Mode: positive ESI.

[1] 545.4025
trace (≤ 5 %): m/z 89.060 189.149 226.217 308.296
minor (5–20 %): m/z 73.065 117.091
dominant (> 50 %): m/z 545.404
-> Small ions: 117.091 C6H13O2+, 73.065 C4H9O+. Eluted at 1763 s.

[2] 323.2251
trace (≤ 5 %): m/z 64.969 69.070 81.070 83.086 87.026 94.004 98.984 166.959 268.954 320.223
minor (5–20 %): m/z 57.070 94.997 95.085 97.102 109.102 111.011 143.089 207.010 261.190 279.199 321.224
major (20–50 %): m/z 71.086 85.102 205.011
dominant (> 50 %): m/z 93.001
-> Ion C16H35O4S+, likely [M+H]+ of C16H34O4S; structure open. Eluted at 1761 s.
Ranked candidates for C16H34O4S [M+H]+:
2-(2-dodecylsulfonylethoxy)ethanol, CCCCCCCCCCCCS(=O)(=O)CCOCCO 0.36
none of these 0.64

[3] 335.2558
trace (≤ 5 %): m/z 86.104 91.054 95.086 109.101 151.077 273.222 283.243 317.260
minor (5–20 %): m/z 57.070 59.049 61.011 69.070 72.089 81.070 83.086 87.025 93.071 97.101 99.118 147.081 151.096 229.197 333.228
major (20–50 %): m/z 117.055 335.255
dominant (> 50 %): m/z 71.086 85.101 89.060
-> Best ion formula, uncertain: C19H36NaO3+. Another ion of the same compound would help confirm this. Eluted at 1735 s.

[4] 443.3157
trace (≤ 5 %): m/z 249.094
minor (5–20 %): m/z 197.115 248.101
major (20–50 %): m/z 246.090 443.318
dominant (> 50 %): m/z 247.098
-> Tentative formulas, best first: C28H43O4+ (54% of fragment height). The first would be C28H42O4 as [M+H]+. Eluted at 1823 s.

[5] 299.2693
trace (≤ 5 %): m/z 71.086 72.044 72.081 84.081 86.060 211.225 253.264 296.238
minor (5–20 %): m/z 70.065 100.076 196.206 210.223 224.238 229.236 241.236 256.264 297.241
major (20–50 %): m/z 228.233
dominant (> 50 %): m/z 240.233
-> Ion C17H35N2O2+, likely [M+H]+ of C17H34N2O2; structure open. Class: Carboxylic acids and derivatives. Eluted at 1850 s.

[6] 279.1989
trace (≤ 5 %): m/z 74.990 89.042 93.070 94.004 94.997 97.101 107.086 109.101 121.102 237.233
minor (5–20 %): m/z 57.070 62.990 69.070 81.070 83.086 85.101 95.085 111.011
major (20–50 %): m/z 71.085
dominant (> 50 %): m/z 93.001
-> Best ion formula, uncertain: C14H31O3S+. Eluted at 1787 s.

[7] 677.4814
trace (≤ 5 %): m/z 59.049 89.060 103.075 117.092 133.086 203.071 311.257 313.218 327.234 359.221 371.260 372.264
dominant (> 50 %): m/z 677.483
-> Small ions: 133.086 C6H13O3+, 117.092 C6H13O2+, 89.060 C4H9O2+, 59.049 C3H7O+. Often a marker: 133.086 (polyethylene glycol unit), 89.060 (polyethylene glycol unit); isomers are possible. Eluted at 1735 s.

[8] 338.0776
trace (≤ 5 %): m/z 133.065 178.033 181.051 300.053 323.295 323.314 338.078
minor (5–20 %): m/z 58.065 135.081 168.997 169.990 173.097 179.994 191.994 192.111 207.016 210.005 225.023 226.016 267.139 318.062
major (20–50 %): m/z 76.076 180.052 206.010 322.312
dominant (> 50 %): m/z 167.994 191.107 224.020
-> Small ions: 135.081 C9H11O+, 76.076 C3H10NO+, 58.065 C3H8N+. Eluted at 1748 s.

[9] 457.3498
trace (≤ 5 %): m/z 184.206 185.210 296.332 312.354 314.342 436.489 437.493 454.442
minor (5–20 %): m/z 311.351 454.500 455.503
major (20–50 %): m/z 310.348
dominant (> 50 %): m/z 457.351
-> Ion formula C24H50NaO6+; adduct and structure open. Another ion of the same compound would help confirm this. Eluted at 1772 s.

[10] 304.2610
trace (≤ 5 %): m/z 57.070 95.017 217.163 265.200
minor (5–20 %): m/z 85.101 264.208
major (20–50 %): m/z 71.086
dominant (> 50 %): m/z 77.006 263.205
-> Small ions: 85.101 C6H13+, 71.086 C5H11+. Eluted at 1860 s.

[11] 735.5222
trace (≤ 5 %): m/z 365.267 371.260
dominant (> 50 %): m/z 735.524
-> Ion C37H76NaO12+, likely [M+Na]+ of C37H76O12; structure open. Another ion of the same compound would help confirm this. Eluted at 1752 s.

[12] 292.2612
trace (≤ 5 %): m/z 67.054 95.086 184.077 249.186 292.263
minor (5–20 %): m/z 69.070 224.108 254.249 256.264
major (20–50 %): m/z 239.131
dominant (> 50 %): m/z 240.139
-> Best ion formula, uncertain: C17H35NNaO+. Another ion of the same compound would help confirm this. Some main peaks are unassigned, so the spectrum may be mixed. Eluted at 1805 s.

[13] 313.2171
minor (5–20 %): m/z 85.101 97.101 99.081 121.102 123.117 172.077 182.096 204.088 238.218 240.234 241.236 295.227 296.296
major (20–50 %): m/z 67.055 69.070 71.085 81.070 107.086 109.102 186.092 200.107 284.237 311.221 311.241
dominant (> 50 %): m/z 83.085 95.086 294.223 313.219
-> Small ions: 109.102 C8H13+, 95.086 C7H11+, 83.085 C6H11+, 81.070 C6H9+, 69.070 C5H9+. Eluted at 1771 s.

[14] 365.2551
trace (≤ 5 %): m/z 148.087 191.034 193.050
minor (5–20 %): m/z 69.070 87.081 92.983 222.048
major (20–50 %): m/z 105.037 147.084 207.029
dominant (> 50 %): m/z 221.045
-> Small ions: 87.081 C5H11O+, 69.070 C5H9+. Eluted at 1744 s.

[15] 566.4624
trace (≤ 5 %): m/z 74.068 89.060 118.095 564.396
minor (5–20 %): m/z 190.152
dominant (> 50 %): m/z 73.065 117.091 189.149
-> Tentative formulas, best first: C30H64NO8+ (79% of fragment height). Small ions: 117.091 C6H13O2+, 73.065 C4H9O+. Eluted at 1761 s.

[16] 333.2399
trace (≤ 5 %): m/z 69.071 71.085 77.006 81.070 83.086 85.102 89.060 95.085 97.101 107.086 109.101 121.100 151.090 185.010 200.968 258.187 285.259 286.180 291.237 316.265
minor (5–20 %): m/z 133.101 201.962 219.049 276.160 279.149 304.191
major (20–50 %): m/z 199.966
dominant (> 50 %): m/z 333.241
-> Small ions: 133.101 C10H13+, 109.101 C8H13+, 107.086 C8H11+, 95.085 C7H11+, 83.086 C6H11+. Eluted at 1778 s.

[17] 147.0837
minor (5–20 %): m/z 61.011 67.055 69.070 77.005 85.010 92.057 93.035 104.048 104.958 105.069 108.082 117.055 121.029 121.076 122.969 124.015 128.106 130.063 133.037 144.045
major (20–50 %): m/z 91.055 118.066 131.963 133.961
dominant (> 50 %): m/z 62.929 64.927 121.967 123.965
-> Best ion formula, uncertain: C7H15OS+. Some main peaks are unassigned, so the spectrum may be mixed. Eluted at 1746 s.

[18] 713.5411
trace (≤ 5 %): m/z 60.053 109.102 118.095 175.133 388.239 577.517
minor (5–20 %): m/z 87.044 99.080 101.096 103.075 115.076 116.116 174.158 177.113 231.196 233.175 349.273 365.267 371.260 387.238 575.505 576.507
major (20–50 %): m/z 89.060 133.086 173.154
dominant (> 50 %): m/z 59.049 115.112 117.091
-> Ion C37H77O12+, likely [M+H]+ of C37H76O12; structure open. Class: Organooxygen compounds. Eluted at 1749 s.
Ranked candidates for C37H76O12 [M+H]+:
CCCCOC(C)COC(C)COC(C)COC(C)COC(C)COC(C)COC(C)COC(C)COC(C)COC(C)COC(C)CO 0.30
CCCCOCC(C)OCC(C)OCC(C)OCC(C)OCC(C)OCC(C)OCC(C)OCC(C)OCC(C)OCC(C)OCC(C)O 0.28
CCCCOCCCOCCCOCCCOCCCOCCCOCCCOCCCOCCCOCCCOCCCOCCCO 0.04
none of these 0.38

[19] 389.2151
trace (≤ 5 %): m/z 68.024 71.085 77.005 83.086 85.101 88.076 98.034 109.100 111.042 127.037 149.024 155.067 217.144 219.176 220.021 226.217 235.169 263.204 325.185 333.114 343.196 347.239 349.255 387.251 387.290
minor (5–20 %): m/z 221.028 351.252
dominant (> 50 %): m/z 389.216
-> Small ions: 88.076 C4H10NO+, 85.101 C6H13+, 83.086 C6H11+, 71.085 C5H11+. Eluted at 1856 s.

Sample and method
Mass spectrometer: maXis
Preparation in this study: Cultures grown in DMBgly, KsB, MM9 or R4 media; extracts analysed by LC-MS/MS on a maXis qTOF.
Run details: run type: medium control; medium: DMBgly
Project: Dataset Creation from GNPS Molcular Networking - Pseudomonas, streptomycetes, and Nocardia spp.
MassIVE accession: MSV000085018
